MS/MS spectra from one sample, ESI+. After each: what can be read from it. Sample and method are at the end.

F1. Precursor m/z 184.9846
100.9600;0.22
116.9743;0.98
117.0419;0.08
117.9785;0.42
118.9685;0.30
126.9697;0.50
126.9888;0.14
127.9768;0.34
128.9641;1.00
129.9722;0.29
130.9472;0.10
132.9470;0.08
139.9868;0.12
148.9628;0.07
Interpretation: Likely inorganic or metal-containing ion. Confidence 0.80. Eluted at 11.7 min.

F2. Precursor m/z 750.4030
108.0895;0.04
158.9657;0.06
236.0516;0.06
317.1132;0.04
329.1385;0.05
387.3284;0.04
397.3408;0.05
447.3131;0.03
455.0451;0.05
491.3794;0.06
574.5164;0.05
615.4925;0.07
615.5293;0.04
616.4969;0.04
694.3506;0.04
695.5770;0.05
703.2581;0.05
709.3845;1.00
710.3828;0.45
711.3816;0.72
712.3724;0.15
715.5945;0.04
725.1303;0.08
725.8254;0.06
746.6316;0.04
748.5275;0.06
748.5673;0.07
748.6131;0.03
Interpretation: Ranked ion formulas (unconfirmed): C39H60NO13+ (score 0.10, explains 57%). Eluted at 11.7 min.

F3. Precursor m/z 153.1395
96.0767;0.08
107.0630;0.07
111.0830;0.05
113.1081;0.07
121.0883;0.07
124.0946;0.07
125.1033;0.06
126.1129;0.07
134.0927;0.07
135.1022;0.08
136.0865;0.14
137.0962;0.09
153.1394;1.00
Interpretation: Tentative composition C9H17N2+. This scan alone may not settle the call. Eluted at 12.2 min.

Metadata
Organism or sample type: Trachymyrmex septentrionalis fungus garden (with Leucoagaricus fungus)
Acquired on: maXis
Extract: dichloromethane-methanol 2:1
Material: fungus garden
Setting: Florida (colony collection site)
Health: healthy
Latitude and longitude as deposited: 30.34 N, 84.25 W
Method: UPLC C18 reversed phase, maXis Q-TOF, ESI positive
Data set: Fungus-growing T. septentrionalis Gardens Extracts LC-MS/MS
